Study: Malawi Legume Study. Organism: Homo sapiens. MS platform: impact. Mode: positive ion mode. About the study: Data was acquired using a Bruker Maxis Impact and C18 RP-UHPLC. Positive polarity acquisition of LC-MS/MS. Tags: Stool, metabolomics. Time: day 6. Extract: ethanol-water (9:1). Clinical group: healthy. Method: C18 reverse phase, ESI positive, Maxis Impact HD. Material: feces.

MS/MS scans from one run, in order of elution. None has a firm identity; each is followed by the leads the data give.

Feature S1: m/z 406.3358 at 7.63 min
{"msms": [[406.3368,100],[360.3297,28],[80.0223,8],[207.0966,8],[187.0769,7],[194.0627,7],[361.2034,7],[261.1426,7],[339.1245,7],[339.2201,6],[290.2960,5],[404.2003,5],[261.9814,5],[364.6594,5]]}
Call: Precursor loses CH2O2 to 360.3297. Ion formula probably C25H44NO3+. A better scan would help confirm this.

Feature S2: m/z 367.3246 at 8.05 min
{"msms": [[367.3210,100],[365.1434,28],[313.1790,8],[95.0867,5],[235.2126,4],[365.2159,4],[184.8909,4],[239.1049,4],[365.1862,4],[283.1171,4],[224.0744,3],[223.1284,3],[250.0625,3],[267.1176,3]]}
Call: Ion formula probably C23H43O3+. A better scan would help confirm this.

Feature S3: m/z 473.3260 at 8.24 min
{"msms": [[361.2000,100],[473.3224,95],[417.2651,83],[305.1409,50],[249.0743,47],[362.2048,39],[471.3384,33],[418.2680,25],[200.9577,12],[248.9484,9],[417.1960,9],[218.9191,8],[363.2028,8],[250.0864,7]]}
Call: Precursor loses C4H8 to 417.2651. Ion formula probably C29H45O5+. A better scan would help confirm this.
Possible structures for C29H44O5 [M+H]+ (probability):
- CC(C=O)=CC=COC(=O)CC(C)C1CCC2C3C(O)CC4CC(O)CCC4(C)C3CCC12C (10%)
- not listed (90%)
